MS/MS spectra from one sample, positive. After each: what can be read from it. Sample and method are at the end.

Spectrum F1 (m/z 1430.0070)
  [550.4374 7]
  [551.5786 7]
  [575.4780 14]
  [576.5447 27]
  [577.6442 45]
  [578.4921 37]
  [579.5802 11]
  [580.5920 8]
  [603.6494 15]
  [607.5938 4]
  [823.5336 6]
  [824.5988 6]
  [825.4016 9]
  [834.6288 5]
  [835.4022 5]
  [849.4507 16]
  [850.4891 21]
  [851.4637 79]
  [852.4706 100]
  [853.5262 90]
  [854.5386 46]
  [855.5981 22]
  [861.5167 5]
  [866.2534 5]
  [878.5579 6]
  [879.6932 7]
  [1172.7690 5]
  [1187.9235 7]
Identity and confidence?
Tentative composition C79H147O17P2+. Another ion of the same compound would help confirm this. Much of the strong signal is not assigned to this ion. RT = 25.3 min

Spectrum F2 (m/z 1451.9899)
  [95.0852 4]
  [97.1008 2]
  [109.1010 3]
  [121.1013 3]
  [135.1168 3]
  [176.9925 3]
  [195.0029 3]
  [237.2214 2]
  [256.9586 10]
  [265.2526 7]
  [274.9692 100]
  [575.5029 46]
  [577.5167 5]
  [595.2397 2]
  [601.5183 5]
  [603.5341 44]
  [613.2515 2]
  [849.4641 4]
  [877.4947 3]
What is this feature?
C79H146NaO17P2+; most likely C79H146O17P2 as [M+Na]+. No structure assigned. Likely class: Glycerophospholipids. Estimated probability 0.79. RT = 25.3 min.
Peak formulas, by exact mass: 274.9692 C3H10NaO9P2+; 265.2526 C18H33O+; 256.9586 C3H8NaO8P2+; 95.0852 C7H11+

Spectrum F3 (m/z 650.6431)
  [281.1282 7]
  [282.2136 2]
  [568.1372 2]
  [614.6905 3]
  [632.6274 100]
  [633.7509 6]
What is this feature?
Ion formula C42H84NO3+; adduct and structure open. RT = 25.4 min

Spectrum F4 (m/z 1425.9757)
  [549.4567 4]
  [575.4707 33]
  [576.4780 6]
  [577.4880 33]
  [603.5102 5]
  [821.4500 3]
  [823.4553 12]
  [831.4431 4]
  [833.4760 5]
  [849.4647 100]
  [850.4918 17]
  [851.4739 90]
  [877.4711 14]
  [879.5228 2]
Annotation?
Tentative composition C77H144NaO17P2+. A better scan would help confirm this. Much of the strong signal is not assigned to this ion. RT = 25.4 min

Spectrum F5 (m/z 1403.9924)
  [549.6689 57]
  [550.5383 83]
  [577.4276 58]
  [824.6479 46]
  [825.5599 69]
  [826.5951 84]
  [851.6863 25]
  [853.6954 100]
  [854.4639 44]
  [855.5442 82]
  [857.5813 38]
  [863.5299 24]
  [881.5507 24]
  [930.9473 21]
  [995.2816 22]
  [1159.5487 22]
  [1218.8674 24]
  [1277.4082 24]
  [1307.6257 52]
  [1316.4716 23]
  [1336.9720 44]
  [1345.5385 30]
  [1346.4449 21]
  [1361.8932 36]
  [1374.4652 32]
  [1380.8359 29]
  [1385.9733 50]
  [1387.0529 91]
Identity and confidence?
Tentative composition C77H145O17P2+. Another ion of the same compound would help confirm this. Much of the strong signal is not assigned to this ion. RT = 25.5 min

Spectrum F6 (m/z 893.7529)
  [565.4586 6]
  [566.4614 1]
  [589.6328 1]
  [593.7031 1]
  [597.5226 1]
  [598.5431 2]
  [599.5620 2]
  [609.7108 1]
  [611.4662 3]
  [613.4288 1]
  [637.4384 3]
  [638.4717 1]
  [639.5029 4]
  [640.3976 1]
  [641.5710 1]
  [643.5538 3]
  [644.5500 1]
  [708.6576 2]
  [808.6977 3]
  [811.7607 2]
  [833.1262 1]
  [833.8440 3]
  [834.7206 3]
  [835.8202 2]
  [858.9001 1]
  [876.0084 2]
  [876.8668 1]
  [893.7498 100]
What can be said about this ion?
Ion formula C53H101N2O8+; adduct and structure open. Another ion of the same compound would help confirm this. RT = 25.6 min

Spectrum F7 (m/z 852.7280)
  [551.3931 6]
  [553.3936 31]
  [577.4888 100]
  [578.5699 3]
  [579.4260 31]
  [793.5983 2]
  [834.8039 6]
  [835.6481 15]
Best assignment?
Ion formula C51H98NO8+; adduct and structure open. A better scan would help confirm this. Estimated probability 0.97. RT = 25.6 min

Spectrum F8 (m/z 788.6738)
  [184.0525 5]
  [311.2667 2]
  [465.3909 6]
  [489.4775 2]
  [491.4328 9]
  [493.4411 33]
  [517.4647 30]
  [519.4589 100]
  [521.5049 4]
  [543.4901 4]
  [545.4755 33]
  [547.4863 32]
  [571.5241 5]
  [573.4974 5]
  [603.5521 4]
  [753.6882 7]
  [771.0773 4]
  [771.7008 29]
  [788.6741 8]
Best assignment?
Tentative composition C49H90NO6+. RT = 25.7 min

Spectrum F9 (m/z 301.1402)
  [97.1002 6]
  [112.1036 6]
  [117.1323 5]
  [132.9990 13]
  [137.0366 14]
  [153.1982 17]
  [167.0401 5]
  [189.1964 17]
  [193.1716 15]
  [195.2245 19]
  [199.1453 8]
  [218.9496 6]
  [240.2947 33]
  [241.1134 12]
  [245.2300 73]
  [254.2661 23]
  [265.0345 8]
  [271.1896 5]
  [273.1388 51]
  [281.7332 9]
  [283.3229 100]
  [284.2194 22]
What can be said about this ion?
Tentative composition C16H22NaO4+. A better scan would help confirm this. RT = 25.8 min

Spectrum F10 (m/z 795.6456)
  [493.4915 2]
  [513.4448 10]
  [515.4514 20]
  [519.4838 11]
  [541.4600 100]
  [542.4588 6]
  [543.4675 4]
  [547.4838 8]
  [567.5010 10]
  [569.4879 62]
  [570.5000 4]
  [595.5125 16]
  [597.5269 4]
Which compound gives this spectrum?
C49H88NaO6+; most likely C49H88O6 as [M+Na]+. No structure assigned. A better scan would help confirm this. Estimated probability 0.86. RT = 25.9 min.
Peak formulas, by exact mass: 569.4879 C36H66NaO3+; 547.4838 C37H64NaO+

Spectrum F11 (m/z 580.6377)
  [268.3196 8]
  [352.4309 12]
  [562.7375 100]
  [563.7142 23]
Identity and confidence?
Likely inorganic or metal-containing ion. Estimated probability 0.80. RT = 26.0 min

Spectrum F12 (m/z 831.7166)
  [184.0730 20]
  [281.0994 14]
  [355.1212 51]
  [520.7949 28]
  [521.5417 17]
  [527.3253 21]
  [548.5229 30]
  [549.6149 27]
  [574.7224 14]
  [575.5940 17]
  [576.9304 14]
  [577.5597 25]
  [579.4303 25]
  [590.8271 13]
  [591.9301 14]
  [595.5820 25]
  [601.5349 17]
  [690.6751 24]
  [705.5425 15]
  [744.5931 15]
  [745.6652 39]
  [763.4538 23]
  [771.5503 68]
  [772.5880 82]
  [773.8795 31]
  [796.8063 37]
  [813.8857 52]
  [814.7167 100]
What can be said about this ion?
Tentative composition C51H95N2O6+. Another ion of the same compound would help confirm this. RT = 26.0 min

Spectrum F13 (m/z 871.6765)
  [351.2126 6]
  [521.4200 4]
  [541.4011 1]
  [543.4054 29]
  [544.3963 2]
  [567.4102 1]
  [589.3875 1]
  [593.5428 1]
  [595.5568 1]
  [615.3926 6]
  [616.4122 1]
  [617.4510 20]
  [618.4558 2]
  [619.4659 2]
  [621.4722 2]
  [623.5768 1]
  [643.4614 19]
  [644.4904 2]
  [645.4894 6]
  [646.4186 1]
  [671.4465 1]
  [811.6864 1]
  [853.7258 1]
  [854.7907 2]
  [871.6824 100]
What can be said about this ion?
Tentative composition C55H92NaO6+. RT = 26.2 min.
Peak formulas, by exact mass: 871.6824 C55H92NaO6+ precursor; 645.4894 C43H65O4+; 617.4510 C39H62NaO4+; 589.3875 C36H54NaO5+; 543.4054 C34H55O5+; 541.4011 C36H54NaO2+; 521.4200 C32H57O5+; 351.2126 C18H32NaO5+

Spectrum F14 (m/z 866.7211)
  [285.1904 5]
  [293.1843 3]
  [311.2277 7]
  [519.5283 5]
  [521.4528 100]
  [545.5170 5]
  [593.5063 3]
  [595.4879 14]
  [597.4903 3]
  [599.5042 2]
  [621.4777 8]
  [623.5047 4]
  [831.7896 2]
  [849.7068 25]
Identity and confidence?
Ion formula C55H96NO6+; adduct and structure open. RT = 26.3 min

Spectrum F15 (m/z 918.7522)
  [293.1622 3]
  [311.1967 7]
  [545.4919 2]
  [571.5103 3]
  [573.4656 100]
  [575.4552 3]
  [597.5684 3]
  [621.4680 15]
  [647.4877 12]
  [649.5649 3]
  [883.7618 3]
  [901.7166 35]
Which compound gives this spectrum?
C59H100NO6+; most likely C59H96O6 as [M+NH4]+. No structure assigned. Estimated probability 0.82. RT = 26.3 min.
Peak formulas, by exact mass: 647.4877 C42H65NO4+•; 573.4656 C40H61O2+

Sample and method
Source: Homo sapiens
Mass spectrometer: LTQ Orbitrap Velos
Sample metadata: time: 48 h post infection; strain: Huh7 cell line; method: positive ion mode lipidomics, LC-MS/MS; treatment: Zika virus infection; material: cultured cells (lipid extract)
Data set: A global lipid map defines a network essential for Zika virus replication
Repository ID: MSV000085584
